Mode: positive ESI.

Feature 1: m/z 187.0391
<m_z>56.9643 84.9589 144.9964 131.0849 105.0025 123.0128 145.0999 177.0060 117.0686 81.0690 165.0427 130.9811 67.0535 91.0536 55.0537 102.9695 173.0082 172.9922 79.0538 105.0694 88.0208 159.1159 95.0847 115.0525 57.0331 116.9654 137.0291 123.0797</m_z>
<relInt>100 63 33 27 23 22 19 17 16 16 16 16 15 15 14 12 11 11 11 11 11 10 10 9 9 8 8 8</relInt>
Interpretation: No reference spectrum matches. No formula scored well. It comes off at 268 s.

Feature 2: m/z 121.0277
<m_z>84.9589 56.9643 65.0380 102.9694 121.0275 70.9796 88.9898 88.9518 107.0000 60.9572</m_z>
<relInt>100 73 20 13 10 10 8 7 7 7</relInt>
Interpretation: Tentative composition C7H5O2+. Possibly formed in the source. Some main peaks are unassigned, so the spectrum may be mixed. It comes off at 268 s.

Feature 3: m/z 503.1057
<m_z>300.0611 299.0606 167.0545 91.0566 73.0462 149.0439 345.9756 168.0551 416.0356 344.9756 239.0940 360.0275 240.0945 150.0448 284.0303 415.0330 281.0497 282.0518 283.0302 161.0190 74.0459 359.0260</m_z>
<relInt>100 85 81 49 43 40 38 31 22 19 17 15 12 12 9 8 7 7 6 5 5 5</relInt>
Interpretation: Reads as siloxane background ion. It comes off at 268 s.

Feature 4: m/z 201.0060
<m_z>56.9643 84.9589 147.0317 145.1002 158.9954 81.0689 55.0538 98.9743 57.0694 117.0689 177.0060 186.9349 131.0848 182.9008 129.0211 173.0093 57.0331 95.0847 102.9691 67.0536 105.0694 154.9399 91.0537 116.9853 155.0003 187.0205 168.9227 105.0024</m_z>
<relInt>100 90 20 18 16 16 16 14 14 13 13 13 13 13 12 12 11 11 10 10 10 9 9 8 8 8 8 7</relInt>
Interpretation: Reads as calcium adduct ion (CaC6H9O5+). It comes off at 268 s.

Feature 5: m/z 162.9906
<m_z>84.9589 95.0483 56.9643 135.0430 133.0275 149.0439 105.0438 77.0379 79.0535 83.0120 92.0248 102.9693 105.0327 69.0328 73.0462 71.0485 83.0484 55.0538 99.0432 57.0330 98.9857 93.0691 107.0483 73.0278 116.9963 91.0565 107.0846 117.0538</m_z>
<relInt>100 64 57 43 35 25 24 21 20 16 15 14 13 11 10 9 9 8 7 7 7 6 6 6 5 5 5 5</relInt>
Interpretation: Reads as calcium adduct ion (CaC3H7O5+). It comes off at 269 s.

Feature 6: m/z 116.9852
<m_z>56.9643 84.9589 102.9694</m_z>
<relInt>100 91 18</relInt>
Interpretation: Reads as inorganic or metal-containing ion. It comes off at 269 s.

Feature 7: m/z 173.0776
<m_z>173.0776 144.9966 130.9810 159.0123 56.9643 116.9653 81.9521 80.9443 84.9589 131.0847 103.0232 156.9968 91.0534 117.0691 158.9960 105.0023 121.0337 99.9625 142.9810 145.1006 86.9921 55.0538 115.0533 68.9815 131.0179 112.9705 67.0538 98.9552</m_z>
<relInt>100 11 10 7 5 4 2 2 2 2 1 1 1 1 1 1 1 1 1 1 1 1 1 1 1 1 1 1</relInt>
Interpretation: Tentative composition C6H14NaO4+. Another ion of the same compound would help confirm this. It comes off at 269 s.

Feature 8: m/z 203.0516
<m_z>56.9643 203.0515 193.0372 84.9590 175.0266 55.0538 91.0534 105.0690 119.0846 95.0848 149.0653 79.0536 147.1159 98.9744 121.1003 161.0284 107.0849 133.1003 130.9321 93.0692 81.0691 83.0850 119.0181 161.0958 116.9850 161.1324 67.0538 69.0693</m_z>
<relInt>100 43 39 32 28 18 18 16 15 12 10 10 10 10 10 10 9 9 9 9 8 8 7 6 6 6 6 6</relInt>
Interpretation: Tentative composition C6H12NaO6+. The call may need more than this one scan. Some main peaks are unassigned, so the spectrum may be mixed. It comes off at 269 s.

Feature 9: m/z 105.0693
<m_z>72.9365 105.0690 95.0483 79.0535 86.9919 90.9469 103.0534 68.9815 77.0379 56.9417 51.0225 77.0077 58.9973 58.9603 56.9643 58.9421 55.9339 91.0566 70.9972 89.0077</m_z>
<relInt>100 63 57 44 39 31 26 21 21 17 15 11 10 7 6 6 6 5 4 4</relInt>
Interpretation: Tentative composition C8H9+. It comes off at 269 s.

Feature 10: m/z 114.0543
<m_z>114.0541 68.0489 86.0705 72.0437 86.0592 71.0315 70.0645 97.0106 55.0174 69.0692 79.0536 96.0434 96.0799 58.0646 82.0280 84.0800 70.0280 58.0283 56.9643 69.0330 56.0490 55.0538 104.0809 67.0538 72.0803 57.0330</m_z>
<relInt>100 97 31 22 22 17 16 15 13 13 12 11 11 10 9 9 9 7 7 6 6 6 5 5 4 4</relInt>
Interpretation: Likely formula C5H7NO2 ([M+H]+, ion C5H8NO2+). It comes off at 269 s.
Fragment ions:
55.0174 C3H3O+ (C2H5NO lost)
55.0538 C4H7+ (CHNO2 lost)
56.0490 C3H6N+ (C2H2O2 lost)
57.0330 C3H5O+ (C2H3NO lost)
58.0283 C2H4NO+ (C3H4O lost)
58.0646 C3H8N+ (C2O2 lost)
68.0489 C4H6N+ (CH2O2 lost)
69.0330 C4H5O+ (CH3NO lost)
70.0280 C3H4NO+ (C2H4O lost)
70.0645 C4H8N+ (CO2 lost)
72.0437 C3H6NO+ (C2H2O lost)
82.0280 C4H4NO+ (CH4O lost)
86.0592 C4H8NO+ (CO lost)
96.0434 C5H6NO+ (H2O lost)
114.0541 C5H8NO2+ (precursor)

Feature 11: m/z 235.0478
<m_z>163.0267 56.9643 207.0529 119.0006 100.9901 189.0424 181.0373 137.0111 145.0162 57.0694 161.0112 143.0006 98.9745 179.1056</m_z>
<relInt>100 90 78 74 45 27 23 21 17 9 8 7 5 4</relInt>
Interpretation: Reads as calcium adduct ion (CaC7H15O6+). It comes off at 269 s.

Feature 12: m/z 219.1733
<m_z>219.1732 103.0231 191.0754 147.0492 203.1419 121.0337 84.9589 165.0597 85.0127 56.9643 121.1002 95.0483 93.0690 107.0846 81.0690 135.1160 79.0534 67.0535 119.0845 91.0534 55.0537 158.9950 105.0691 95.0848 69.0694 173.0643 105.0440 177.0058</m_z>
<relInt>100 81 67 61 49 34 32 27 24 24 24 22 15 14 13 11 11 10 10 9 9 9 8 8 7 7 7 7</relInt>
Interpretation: Tentative composition C15H23O+. Some main peaks are unassigned, so the spectrum may be mixed. It comes off at 270 s.

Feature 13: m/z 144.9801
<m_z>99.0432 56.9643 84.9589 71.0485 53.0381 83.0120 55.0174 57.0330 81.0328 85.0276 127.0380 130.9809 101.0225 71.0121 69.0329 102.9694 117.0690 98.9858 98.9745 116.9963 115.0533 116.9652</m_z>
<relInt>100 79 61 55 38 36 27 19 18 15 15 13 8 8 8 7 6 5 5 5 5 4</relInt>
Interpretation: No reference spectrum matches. No formula scored well. Precursor loses C2H4O2 to 84.9589. It comes off at 270 s.

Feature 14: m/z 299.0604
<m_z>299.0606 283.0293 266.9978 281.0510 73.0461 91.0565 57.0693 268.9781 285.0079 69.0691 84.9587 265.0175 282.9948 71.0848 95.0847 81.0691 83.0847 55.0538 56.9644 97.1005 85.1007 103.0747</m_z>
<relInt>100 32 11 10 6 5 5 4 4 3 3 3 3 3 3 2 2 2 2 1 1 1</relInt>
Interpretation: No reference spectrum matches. No formula scored well. Low-mass fragments fit 95.0847 C7H11+, 83.0847 C6H11+, 81.0691 C6H9+, 71.0848 C5H11+, 69.0691 C5H9+, 57.0693 C4H9+, 55.0538 C4H7+. It comes off at 270 s.

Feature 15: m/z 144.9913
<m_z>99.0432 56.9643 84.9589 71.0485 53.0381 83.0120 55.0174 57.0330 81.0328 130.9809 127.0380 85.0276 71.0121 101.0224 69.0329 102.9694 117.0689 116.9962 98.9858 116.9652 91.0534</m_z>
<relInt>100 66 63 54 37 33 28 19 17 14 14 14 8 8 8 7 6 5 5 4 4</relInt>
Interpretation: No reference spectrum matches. No formula scored well. Low-mass fragments fit 83.0120 C4H3O2+, 71.0121 C3H3O2+. It comes off at 270 s.

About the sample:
Organism: Homo sapiens
MS platform: Orbitrap Fusion Lumos
Group: suite 1 material A
Method: C18 HSS T3, positive mode
Extract: cold ethanol protein precipitation
Material: plasma (NIST RM 8231 suite)
Dataset: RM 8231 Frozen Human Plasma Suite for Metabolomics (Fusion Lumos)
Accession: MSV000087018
